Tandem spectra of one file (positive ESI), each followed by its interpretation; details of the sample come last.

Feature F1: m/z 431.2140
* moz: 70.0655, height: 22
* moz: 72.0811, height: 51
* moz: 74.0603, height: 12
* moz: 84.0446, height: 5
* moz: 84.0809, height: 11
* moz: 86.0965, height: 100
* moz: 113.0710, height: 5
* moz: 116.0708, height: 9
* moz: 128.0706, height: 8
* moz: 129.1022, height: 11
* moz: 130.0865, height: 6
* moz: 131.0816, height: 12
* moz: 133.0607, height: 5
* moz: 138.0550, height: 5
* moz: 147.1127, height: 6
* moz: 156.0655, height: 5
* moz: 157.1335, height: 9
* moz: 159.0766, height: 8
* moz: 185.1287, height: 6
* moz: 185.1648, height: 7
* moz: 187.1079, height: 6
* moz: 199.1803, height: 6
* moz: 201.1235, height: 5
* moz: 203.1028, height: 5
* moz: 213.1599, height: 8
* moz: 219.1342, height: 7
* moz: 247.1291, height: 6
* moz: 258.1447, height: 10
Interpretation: Best ion formula, uncertain: C18H31N4O8+. The call may need more than this one scan. Estimated probability 0.59. RT = 101 s.
Assigned peaks: 258.1447 C11H20N3O4+; 247.1291 C10H19N2O5+; 219.1342 C9H19N2O4+; 213.1599 C11H21N2O2+; 203.1028 C8H15N2O4+; 201.1235 C9H17N2O3+; 199.1803 C11H23N2O+; 187.1079 C8H15N2O3+; 185.1648 C10H21N2O+; 185.1287 C9H17N2O2+; 159.0766 C6H11N2O3+; 157.1335 C8H17N2O+; 156.0655 C7H10NO3+; 147.1127 C6H15N2O2+; 138.0550 C7H8NO2+; 133.0607 C4H9N2O3+; 131.0816 C5H11N2O2+; 130.0865 C6H12NO2+; 129.1022 C6H13N2O+; 128.0706 C6H10NO2+; 116.0708 C5H10NO2+; 113.0710 C5H9N2O+; 86.0965 C5H12N+; 84.0809 C5H10N+; 84.0446 C4H6NO+; 74.0603 C3H8NO+; 72.0811 C4H10N+; 70.0655 C4H8N+

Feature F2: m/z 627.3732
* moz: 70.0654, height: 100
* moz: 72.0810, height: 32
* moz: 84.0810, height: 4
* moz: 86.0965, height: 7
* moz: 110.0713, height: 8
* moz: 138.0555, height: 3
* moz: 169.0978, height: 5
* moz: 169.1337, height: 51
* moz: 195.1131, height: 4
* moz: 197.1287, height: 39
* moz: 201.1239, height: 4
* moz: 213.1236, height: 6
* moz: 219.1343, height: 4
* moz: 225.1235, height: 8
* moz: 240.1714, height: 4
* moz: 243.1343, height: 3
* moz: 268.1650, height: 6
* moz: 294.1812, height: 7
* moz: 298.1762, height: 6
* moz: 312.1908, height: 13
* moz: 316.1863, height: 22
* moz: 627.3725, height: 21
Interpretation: Small ions: 110.0713 C5H8N3+, 86.0965 C5H12N+, 72.0810 C4H10N+, 70.0654 C4H8N+. Possible markers: 70.0654 (proline immonium). RT = 103 s

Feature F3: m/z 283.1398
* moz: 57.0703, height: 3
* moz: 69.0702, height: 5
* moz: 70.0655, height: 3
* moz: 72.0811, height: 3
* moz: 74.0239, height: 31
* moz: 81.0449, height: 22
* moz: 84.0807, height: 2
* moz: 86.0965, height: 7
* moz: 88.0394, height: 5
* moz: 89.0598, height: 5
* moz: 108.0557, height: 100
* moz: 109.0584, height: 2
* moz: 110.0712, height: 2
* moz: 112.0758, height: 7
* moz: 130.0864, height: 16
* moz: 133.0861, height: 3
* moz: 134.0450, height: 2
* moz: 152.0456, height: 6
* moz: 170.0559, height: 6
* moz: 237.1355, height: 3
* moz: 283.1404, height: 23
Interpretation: Likely formula C12H18N4O4 ([M+H]+, ion C12H19N4O4+). Likely class: Carboxylic acids and derivatives. Estimated probability 0.82. RT = 105 s.
Assigned peaks: 283.1404 precursor; 170.0559 C6H8N3O3+; 152.0456 C6H6N3O2+; 130.0864 C6H12NO2+; 112.0758 C6H10NO+; 108.0557 C5H6N3+; 89.0598 C4H9O2+; 88.0394 C3H6NO2+; 86.0965 C5H12N+; 81.0449 C4H5N2+; 74.0239 C2H4NO2+; 69.0702 C5H9+

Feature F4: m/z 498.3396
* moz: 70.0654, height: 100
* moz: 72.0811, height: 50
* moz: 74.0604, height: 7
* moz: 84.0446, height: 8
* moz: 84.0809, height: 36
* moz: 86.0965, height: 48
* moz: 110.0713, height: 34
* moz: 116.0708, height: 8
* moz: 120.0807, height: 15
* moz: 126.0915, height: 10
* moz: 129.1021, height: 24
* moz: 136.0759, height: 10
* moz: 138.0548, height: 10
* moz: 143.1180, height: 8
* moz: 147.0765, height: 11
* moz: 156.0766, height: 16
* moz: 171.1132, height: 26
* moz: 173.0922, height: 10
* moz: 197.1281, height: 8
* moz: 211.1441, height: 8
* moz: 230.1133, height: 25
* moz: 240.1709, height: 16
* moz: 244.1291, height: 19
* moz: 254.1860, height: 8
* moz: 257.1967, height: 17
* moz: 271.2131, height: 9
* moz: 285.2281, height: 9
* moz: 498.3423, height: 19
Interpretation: Likely formula C23H43N7O5 ([M+H]+, ion C23H44N7O5+). Likely class: Polypeptides. This scan alone may not settle the call. Estimated probability 0.92. RT = 107 s.
Assigned peaks: 498.3423 precursor; 285.2281 C14H29N4O2+; 271.2131 C13H27N4O2+; 257.1967 C12H25N4O2+; 254.1860 C13H24N3O2+; 244.1291 C10H18N3O4+; 240.1709 C12H22N3O2+; 230.1133 C9H16N3O4+; 211.1441 C11H19N2O2+; 197.1281 C10H17N2O2+; 173.0922 C7H13N2O3+; 171.1132 C8H15N2O2+; 156.0766 C6H10N3O2+; 147.0765 C5H11N2O3+; 143.1180 C7H15N2O+; 138.0548 C7H8NO2+; 136.0759 C8H10NO+; 129.1021 C6H13N2O+; 126.0915 C7H12NO+; 120.0807 C8H10N+; 116.0708 C5H10NO2+; 110.0713 C5H8N3+; 86.0965 C5H12N+; 84.0809 C5H10N+; 84.0446 C4H6NO+; 74.0604 C3H8NO+; 72.0811 C4H10N+; 70.0654 C4H8N+

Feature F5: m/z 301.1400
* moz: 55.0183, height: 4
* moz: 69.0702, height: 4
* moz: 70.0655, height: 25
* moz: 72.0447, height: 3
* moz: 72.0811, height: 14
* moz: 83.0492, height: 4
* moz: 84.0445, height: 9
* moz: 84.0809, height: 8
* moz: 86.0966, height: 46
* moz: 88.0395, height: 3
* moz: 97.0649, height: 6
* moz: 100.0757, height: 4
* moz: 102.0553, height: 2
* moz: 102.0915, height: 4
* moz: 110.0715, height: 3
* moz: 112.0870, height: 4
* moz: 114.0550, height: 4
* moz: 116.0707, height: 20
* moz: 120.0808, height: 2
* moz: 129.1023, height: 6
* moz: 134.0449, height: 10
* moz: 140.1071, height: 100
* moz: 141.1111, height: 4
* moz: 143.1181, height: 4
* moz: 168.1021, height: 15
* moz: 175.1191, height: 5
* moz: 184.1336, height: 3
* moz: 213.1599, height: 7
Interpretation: Best ion formula, uncertain: C13H21N2O6+. Estimated probability 0.61. RT = 108 s.
Assigned peaks: 213.1599 C11H21N2O2+ (loss of C2O4); 168.1021 C9H14NO2+; 140.1071 C8H14NO+; 134.0449 C4H8NO4+; 129.1023 C6H13N2O+; 116.0707 C5H10NO2+; 102.0915 C5H12NO+; 100.0757 C5H10NO+; 97.0649 C6H9O+; 86.0966 C5H12N+; 84.0809 C5H10N+; 84.0445 C4H6NO+; 72.0811 C4H10N+; 70.0655 C4H8N+; 69.0702 C5H9+; 55.0183 C3H3O+

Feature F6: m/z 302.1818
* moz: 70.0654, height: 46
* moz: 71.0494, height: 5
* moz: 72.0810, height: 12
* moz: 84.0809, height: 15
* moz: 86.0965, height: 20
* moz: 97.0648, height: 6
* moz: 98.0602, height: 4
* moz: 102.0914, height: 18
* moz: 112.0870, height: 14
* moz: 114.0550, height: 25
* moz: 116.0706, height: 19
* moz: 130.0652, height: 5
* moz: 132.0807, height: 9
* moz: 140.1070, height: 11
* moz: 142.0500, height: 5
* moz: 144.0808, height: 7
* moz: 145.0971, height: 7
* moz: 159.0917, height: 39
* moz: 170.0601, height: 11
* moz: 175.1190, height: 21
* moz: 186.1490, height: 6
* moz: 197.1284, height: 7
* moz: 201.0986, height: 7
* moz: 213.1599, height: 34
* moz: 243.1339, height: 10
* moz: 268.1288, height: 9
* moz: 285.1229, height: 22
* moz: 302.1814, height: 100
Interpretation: Small ions: 145.0971 C6H13N2O2+, 112.0870 C5H10N3+, 102.0914 C5H12NO+, 98.0602 C5H8NO+, 86.0965 C5H12N+, 84.0809 C5H10N+, 72.0810 C4H10N+, 71.0494 C4H7O+, 70.0654 C4H8N+. Possible markers: 86.0965 (leucine or isoleucine immonium), 84.0809 (lysine or pipecolate immonium), 70.0654 (proline immonium). Candidate ion formulas, none certain: C12H24N5O4+ (score 0.18, explains 86%). RT = 110 s

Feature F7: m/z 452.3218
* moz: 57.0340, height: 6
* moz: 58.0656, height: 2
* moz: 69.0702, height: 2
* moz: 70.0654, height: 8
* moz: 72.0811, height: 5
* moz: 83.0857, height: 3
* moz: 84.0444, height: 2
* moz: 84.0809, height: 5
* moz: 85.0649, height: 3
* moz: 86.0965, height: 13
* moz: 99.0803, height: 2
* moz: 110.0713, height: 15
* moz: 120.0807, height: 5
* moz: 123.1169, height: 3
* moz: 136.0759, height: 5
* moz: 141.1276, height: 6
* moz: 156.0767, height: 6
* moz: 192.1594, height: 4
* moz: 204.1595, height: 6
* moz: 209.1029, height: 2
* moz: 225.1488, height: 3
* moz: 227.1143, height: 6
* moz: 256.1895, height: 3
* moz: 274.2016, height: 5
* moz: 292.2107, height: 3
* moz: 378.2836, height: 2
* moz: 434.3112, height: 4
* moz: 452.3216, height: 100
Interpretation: Mass differences fit H2O to 434.3112. Small ions: 156.0767 C6H10N3O2+, 141.1276 C9H17O+, 136.0759 C8H10NO+, 123.1169 C9H15+, 120.0807 C8H10N+, 110.0713 C5H8N3+, 86.0965 C5H12N+, 85.0649 C5H9O+, 84.0809 C5H10N+, 84.0444 C4H6NO+, 83.0857 C6H11+, 72.0811 C4H10N+, 70.0654 C4H8N+, 69.0702 C5H9+, 58.0656 C3H8N+, 57.0340 C3H5O+. Possible markers: 136.0759 (tyrosine immonium), 120.0807 (phenylalanine immonium), 110.0713 (histidine immonium). RT = 111 s

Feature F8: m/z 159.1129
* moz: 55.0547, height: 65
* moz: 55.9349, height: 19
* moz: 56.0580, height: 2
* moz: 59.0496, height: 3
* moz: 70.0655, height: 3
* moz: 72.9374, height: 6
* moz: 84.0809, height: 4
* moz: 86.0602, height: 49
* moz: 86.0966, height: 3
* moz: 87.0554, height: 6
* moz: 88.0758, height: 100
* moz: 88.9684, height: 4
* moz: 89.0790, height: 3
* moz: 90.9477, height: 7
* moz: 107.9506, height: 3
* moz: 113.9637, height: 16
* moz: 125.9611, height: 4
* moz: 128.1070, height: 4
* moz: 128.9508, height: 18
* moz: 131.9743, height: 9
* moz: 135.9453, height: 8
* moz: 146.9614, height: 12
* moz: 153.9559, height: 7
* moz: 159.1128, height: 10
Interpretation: Likely formula C7H14N2O2 ([M+H]+, ion C7H15N2O2+). Estimated probability 0.81. RT = 111 s.
Assigned peaks: 159.1128 precursor; 88.0758 C4H10NO+ (loss of C3H5NO); 87.0554 C3H7N2O+ (loss of C4H8O); 86.0602 C4H8NO+ (loss of C3H7NO); 55.0547 C4H7+

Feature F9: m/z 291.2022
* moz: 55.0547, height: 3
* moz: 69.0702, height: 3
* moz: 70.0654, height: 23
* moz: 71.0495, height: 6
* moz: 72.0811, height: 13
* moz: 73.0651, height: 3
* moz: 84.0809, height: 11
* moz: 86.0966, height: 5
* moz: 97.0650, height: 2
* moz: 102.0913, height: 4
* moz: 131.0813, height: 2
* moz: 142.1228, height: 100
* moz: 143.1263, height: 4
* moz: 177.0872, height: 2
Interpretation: Small ions: 142.1228 C8H16NO+, 84.0809 C5H10N+, 72.0811 C4H10N+, 71.0495 C4H7O+, 70.0654 C4H8N+. Possible markers: 70.0654 (proline immonium). Candidate ion formulas, none certain: C12H27N4O4+ (score 0.23, explains 93%). RT = 117 s

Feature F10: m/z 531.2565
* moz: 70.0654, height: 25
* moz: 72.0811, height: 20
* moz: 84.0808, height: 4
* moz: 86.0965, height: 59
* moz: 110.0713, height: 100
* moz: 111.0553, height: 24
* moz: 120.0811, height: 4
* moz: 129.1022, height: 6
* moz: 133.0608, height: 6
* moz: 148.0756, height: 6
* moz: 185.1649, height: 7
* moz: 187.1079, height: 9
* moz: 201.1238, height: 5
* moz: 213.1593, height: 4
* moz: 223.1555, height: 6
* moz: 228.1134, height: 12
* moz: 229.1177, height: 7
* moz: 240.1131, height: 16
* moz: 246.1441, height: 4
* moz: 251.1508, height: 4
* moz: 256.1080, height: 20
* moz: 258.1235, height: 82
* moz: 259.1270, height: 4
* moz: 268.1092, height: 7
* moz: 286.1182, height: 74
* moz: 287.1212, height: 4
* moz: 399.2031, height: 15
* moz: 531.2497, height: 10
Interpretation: Best ion formula, uncertain: C25H35N6O7+. Estimated probability 0.50. RT = 122 s.
Assigned peaks: 399.2031 C21H27N4O4+; 286.1182 C15H16N3O3+; 268.1092 C15H14N3O2+; 258.1235 C14H16N3O2+; 256.1080 C14H14N3O2+; 251.1508 C12H19N4O2+; 240.1131 C14H14N3O+; 229.1177 C10H17N2O4+; 228.1134 C13H14N3O+; 223.1555 C11H19N4O+; 201.1238 C9H17N2O3+; 187.1079 C8H15N2O3+; 185.1649 C10H21N2O+; 148.0756 C9H10NO+; 133.0608 C4H9N2O3+; 129.1022 C6H13N2O+; 111.0553 C5H7N2O+; 110.0713 C5H8N3+; 86.0965 C5H12N+; 84.0808 C5H10N+; 72.0811 C4H10N+; 70.0654 C4H8N+

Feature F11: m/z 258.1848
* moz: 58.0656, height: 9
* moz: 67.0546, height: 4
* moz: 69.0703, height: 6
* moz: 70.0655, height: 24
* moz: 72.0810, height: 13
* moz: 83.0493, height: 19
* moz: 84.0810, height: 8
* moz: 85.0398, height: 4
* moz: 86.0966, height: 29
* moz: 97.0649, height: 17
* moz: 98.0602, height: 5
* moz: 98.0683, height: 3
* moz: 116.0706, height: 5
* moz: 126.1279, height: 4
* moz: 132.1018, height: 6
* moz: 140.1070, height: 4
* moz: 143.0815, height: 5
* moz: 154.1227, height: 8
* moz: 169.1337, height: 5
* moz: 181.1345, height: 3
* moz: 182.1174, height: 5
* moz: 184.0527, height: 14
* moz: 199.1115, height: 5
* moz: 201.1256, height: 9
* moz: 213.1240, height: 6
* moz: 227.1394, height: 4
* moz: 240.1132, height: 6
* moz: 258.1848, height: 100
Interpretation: Best ion formula, uncertain: C17H24NO+. Estimated probability 0.86. RT = 124 s.
Assigned peaks: 258.1848 precursor; 199.1115 C14H15O+ (loss of C3H9N); 154.1227 C9H16NO+; 140.1070 C8H14NO+; 126.1279 C8H16N+; 98.0602 C5H8NO+; 97.0649 C6H9O+; 86.0966 C5H12N+; 84.0810 C5H10N+; 83.0493 C5H7O+; 72.0810 C4H10N+; 70.0655 C4H8N+; 69.0703 C5H9+; 67.0546 C5H7+; 58.0656 C3H8N+

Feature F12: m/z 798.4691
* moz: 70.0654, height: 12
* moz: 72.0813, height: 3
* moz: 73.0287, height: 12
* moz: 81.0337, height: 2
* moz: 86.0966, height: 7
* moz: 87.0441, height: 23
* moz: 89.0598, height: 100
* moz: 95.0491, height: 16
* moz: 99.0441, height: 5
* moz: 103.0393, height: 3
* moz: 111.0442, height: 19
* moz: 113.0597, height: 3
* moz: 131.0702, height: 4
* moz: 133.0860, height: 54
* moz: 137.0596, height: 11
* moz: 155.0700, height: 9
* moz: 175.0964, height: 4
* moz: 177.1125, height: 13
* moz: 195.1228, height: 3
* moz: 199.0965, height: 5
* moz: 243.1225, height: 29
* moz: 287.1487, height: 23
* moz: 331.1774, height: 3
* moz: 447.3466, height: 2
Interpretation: Small ions: 133.0860 C6H13O3+, 111.0442 C6H7O2+, 89.0598 C4H9O2+, 87.0441 C4H7O2+, 86.0966 C5H12N+, 73.0287 C3H5O2+, 70.0654 C4H8N+. Possible markers: 133.0860 (polyethylene glycol unit), 89.0598 (polyethylene glycol unit). RT = 127 s

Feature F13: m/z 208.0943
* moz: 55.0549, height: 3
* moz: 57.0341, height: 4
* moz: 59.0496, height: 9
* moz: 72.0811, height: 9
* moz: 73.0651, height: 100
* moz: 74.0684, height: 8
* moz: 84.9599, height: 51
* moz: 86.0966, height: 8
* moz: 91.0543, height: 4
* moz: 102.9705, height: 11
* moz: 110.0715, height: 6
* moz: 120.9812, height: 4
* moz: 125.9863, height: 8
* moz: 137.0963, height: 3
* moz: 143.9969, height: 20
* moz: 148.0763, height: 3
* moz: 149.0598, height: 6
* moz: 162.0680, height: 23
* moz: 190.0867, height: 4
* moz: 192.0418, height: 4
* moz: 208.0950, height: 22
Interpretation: Best ion formula, uncertain: C9H15NNaO3+. Another ion of the same compound would help confirm this. RT = 128 s

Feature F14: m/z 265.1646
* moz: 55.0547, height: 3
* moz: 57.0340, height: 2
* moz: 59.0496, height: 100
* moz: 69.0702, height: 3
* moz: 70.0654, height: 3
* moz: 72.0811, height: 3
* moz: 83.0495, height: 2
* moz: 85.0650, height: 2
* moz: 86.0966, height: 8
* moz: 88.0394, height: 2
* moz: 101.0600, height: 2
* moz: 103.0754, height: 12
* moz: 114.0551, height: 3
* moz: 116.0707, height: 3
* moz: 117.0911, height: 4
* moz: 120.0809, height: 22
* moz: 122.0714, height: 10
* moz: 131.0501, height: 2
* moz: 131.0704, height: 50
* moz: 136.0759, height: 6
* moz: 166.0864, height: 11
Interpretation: Small ions: 136.0759 C8H10NO+, 131.0704 C6H11O3+, 120.0809 C8H10N+, 103.0754 C5H11O2+, 86.0966 C5H12N+, 59.0496 C3H7O+. Possible markers: 120.0809 (phenylalanine immonium). Candidate ion formulas, none certain: C12H25O6+ (score 0.33, explains 57%). RT = 129 s

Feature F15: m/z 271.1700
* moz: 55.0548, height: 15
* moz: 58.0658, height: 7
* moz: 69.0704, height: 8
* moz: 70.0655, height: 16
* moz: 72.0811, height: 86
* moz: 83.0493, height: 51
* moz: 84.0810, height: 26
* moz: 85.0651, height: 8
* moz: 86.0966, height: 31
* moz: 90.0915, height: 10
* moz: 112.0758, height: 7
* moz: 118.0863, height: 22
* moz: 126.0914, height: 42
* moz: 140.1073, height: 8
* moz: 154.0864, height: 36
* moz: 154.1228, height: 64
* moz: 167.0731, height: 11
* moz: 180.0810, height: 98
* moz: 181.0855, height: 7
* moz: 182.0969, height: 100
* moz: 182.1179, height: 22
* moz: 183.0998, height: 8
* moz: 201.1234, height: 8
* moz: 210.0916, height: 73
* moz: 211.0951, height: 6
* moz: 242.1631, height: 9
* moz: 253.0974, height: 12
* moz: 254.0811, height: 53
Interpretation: Small ions: 90.0915 C4H12NO+, 86.0966 C5H12N+, 85.0651 C5H9O+, 84.0810 C5H10N+, 83.0493 C5H7O+, 72.0811 C4H10N+, 70.0655 C4H8N+, 69.0704 C5H9+, 58.0658 C3H8N+, 55.0548 C4H7+. Possible markers: 86.0966 (leucine or isoleucine immonium), 84.0810 (lysine or pipecolate immonium), 70.0655 (proline immonium). RT = 131 s

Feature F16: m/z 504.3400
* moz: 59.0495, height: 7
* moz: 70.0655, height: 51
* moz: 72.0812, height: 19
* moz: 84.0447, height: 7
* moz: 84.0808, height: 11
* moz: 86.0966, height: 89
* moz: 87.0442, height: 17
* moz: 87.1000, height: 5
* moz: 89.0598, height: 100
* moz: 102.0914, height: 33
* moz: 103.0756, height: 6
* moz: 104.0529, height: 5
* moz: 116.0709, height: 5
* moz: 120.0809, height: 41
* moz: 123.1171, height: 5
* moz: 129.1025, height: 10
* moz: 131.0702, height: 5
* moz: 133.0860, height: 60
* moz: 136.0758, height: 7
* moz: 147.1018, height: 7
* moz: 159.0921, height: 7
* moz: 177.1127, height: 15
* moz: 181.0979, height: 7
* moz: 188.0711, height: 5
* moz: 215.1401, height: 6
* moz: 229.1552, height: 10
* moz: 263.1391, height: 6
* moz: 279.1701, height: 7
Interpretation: Best ion formula, uncertain: C22H50NO11+. Estimated probability 0.70. RT = 135 s.
Assigned peaks: 188.0711 C11H10NO2+; 177.1127 C8H17O4+; 147.1018 C7H15O3+; 133.0860 C6H13O3+; 131.0702 C6H11O3+; 123.1171 C9H15+; 103.0756 C5H11O2+; 89.0598 C4H9O2+; 87.0442 C4H7O2+; 59.0495 C3H7O+

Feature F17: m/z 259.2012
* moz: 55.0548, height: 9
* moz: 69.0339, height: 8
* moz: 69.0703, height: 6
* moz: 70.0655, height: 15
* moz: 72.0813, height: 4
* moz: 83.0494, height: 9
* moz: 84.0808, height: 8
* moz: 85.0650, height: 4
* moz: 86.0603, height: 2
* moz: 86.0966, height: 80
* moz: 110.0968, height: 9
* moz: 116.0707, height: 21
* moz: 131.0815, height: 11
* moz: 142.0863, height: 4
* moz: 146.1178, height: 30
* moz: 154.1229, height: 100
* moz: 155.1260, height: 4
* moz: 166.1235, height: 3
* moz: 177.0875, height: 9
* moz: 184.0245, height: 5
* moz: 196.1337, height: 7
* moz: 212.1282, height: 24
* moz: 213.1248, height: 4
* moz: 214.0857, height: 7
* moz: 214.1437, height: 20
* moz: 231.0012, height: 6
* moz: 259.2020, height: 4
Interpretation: Best ion formula, uncertain: C13H27N2O3+. Estimated probability 0.59. RT = 136 s.
Assigned peaks: 259.2020 precursor; 214.1437 C11H20NO3+ (loss of C2H7N); 196.1337 C11H18NO2+ (loss of C2H9NO); 154.1229 C9H16NO+; 146.1178 C7H16NO2+; 131.0815 C5H11N2O2+; 116.0707 C5H10NO2+; 110.0968 C7H12N+; 86.0966 C5H12N+; 84.0808 C5H10N+; 83.0494 C5H7O+; 72.0813 C4H10N+; 70.0655 C4H8N+; 69.0703 C5H9+; 69.0339 C4H5O+; 55.0548 C4H7+

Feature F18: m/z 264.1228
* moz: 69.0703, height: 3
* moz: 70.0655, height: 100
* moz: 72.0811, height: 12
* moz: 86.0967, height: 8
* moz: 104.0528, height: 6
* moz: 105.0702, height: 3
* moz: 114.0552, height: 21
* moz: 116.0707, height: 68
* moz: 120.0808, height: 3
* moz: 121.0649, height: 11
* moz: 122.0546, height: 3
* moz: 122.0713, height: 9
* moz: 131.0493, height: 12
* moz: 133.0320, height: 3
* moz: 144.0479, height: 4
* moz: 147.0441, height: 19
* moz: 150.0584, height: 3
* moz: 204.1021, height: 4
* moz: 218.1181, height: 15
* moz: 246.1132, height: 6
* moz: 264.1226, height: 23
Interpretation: [M+H]+ of C14H17NO4; best candidate, uncertain: O=C(O)C1CCCN1C(=O)C(O)Cc1ccccc1. Likely class: Carboxylic acids and derivatives. Estimated probability 0.61. RT = 137 s.
Assigned peaks: 264.1226 precursor; 246.1132 C14H16NO3+ (loss of H2O); 218.1181 C13H16NO2+ (loss of CH2O2); 204.1021 C12H14NO2+ (loss of C2H4O2); 147.0441 C9H7O2+; 131.0493 C9H7O+; 121.0649 C8H9O+; 116.0707 C5H10NO2+; 114.0552 C5H8NO2+; 86.0967 C5H12N+; 72.0811 C4H10N+; 70.0655 C4H8N+
Chance of each structure for C14H17NO4 [M+H]+: O=C(O)C1CCCN1C(=O)C(O)Cc1ccccc1: 0.61; not listed: 0.39

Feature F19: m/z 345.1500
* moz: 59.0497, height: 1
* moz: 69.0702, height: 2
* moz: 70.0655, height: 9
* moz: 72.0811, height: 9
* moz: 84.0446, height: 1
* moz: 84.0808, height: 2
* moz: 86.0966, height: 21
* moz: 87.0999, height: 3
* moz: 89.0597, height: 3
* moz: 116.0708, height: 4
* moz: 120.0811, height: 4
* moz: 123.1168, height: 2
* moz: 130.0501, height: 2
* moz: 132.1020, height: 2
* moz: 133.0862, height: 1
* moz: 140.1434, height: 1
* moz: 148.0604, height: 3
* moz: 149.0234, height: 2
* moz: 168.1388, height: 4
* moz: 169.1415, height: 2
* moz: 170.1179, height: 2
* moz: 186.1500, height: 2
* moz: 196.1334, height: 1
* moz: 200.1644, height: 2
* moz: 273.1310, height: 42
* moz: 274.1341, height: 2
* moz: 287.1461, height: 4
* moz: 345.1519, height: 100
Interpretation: Small ions: 168.1388 C10H18NO+, 123.1168 C9H15+, 120.0811 C8H10N+, 116.0708 C5H10NO2+, 89.0597 C4H9O2+, 86.0966 C5H12N+, 84.0808 C5H10N+, 72.0811 C4H10N+, 70.0655 C4H8N+. Possible markers: 86.0966 (leucine or isoleucine immonium), 70.0655 (proline immonium). RT = 141 s

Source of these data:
Source given for the study: environmental samples
MS platform: Q Exactive
Preparation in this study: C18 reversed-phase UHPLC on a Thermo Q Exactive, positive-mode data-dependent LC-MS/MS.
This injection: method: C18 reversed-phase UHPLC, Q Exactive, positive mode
Title: EMP 500 Metabolomics
Tags: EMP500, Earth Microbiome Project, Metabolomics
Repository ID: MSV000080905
